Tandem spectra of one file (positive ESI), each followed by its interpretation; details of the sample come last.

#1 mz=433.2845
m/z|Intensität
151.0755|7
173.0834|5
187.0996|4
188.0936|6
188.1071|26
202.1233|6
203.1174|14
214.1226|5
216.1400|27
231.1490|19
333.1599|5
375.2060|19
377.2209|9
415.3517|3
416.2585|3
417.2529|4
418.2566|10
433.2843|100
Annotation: Ion formula C28H37N2O2+; adduct and structure open. Class: Quinolines and derivatives. Retention time: 9.0 min.
Peak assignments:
  433.2843 C28H37N2O2+ precursor
  417.2529 C27H33N2O2+ (CH4 lost)
  416.2585 C28H34NO2+ (NH3 lost)
  375.2060 C24H27N2O2+ (C4H10 lost)
  333.1599 C21H21N2O2+ (C7H16 lost)
  231.1490 C14H19N2O+
  214.1226 C14H16NO+
  203.1174 C12H15N2O+
  202.1233 C13H16NO+
  188.1071 C12H14NO+
  187.0996 C12H13NO+•
  173.0834 C11H11NO+•
  151.0755 C9H11O2+

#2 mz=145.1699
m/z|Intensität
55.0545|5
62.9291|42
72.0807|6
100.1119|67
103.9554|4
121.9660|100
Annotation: Likely formula C8H20N2 ([M+H]+, ion C8H21N2+). Much of the strong signal is not assigned to this ion. Retention time: 9.1 min.

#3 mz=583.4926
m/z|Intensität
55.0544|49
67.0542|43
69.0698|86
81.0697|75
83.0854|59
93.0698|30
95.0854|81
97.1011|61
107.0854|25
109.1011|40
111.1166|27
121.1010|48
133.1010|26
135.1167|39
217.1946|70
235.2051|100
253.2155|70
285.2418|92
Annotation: Best ion formula, uncertain: C35H67O6+. Another ion of the same compound would help confirm this. Retention time: 9.0 min.
Peak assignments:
  285.2418 C17H33O3+
  253.2155 C16H29O2+
  235.2051 C16H27O+
  217.1946 C16H25+
  135.1167 C10H15+
  133.1010 C10H13+
  121.1010 C9H13+
  111.1166 C8H15+
  109.1011 C8H13+
  107.0854 C8H11+
  97.1011 C7H13+
  95.0854 C7H11+
  93.0698 C7H9+
  83.0854 C6H11+
  81.0697 C6H9+
  69.0698 C5H9+
  67.0542 C5H7+
  55.0544 C4H7+

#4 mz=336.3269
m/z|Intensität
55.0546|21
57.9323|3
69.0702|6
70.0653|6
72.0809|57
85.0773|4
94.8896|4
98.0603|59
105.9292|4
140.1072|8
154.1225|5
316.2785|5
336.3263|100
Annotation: Likely formula C22H41NO ([M+H]+, ion C22H42NO+). Class: Pyrrolidines. Retention time: 9.2 min.
Peak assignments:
  336.3263 C22H42NO+ precursor
  154.1225 C9H16NO+ (C13H26 lost)
  140.1072 C8H14NO+ (C14H28 lost)
  98.0603 C5H8NO+
  72.0809 C4H10N+
  70.0653 C4H8N+
  69.0702 C5H9+
  55.0546 C4H7+

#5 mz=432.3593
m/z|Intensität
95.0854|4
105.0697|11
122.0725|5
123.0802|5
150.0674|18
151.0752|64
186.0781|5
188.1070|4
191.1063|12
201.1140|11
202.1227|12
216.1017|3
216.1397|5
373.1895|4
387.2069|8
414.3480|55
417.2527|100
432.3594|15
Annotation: Mass differences fit H2O to 414.3480. Fragments with one fitting formula: 105.0697 C8H9+. Retention time: 9.0 min.

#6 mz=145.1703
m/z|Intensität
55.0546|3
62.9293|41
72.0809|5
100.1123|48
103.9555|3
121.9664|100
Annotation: Likely formula C8H20N2 ([M+H]+, ion C8H21N2+). Much of the strong signal is not assigned to this ion. Retention time: 9.5 min.

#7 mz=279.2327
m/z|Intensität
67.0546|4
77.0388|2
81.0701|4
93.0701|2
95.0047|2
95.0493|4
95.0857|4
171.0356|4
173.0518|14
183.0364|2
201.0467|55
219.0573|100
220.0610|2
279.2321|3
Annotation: Ion formula C18H31O2+; adduct and structure open. This scan alone may not settle the call. Retention time: 9.2 min.

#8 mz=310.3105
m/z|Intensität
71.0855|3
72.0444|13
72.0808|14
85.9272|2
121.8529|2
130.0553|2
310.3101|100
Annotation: Likely formula C20H39NO ([M+H]+, ion C20H40NO+). Class: Pyrrolidines. Retention time: 9.1 min.
Peak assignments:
  310.3101 C20H40NO+ precursor
  72.0808 C4H10N+
  72.0444 C3H6NO+
  71.0855 C5H11+
Ranked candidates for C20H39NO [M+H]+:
  49% 1-Hexadecanoylpyrrolidine, CCCCCCCCCCCCCCCC(=O)N1CCCC1
  51% none of these

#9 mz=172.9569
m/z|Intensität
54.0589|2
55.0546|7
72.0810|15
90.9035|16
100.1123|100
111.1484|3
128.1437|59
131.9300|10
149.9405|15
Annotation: No confident match or formula. Retention time: 9.3 min.

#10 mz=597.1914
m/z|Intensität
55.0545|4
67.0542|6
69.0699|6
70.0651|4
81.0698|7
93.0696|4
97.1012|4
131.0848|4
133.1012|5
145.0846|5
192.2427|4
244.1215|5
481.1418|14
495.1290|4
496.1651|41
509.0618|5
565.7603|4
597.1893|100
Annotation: Fragments with one fitting formula: 133.1012 C10H13+, 97.1012 C7H13+, 93.0696 C7H9+, 81.0698 C6H9+, 70.0651 C4H8N+, 69.0699 C5H9+, 67.0542 C5H7+, 55.0545 C4H7+. Retention time: 9.0 min.

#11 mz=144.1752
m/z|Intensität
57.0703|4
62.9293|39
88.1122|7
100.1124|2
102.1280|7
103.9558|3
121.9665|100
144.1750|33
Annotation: Best ion formula, uncertain: C9H22N+. Much of the strong signal is not assigned to this ion. Retention time: 9.6 min.

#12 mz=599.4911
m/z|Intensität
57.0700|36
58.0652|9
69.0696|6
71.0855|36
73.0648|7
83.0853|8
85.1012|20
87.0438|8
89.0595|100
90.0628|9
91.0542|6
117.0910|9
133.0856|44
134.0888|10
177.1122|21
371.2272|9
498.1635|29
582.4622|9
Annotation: Best ion formula, uncertain: C31H68NO9+. The selected precursor is its M+1 isotope peak. Retention time: 9.0 min.

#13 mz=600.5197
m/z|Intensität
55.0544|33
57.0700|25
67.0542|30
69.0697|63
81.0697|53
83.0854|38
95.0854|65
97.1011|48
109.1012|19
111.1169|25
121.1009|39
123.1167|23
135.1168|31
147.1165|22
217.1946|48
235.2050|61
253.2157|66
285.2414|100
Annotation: Likely formula C35H66O6 ([M+NH4]+, ion C35H70NO6+). Retention time: 9.0 min.
Peak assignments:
  253.2157 C16H29O2+
  235.2050 C16H27O+
  217.1946 C16H25+
  147.1165 C11H15+
  135.1168 C10H15+
  123.1167 C9H15+
  121.1009 C9H13+
  111.1169 C8H15+
  109.1012 C8H13+
  97.1011 C7H13+
  95.0854 C7H11+
  83.0854 C6H11+
  81.0697 C6H9+
  69.0697 C5H9+
  67.0542 C5H7+
  57.0700 C4H9+
  55.0544 C4H7+

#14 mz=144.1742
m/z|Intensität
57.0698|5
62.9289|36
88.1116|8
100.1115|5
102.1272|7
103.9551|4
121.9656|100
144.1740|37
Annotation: Best ion formula, uncertain: C9H22N+. Much of the strong signal is not assigned to this ion. Retention time: 9.1 min.

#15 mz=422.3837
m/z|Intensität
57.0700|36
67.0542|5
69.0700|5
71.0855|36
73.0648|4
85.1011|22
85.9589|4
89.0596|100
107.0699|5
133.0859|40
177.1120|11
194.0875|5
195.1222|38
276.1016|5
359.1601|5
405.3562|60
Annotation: Likely 2-[2-[2-(2-pentadecoxyethoxy)ethoxy]ethoxy]ethanol, CCCCCCCCCCCCCCCOCCOCCOCCOCCO or a close isomer (C23H48O5, [M+NH4]+). Class: Organooxygen compounds. Retention time: 9.0 min.
Peak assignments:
  405.3562 C23H49O5+ (NH3 lost)
  195.1222 C8H19O5+
  107.0699 C4H11O3+
  85.1011 C6H13+
  73.0648 C4H9O+
  71.0855 C5H11+
  69.0700 C5H9+
  67.0542 C5H7+
  57.0700 C4H9+
Ranked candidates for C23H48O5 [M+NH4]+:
  71% 2-[2-[2-(2-pentadecoxyethoxy)ethoxy]ethoxy]ethanol, CCCCCCCCCCCCCCCOCCOCCOCCOCCO
  29% none of these

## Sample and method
Sample origin: Mus musculus
MS platform: Q Exactive
Sample: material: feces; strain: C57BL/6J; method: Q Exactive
Study: Hyperglycemic Gut Antibiotic Resilience
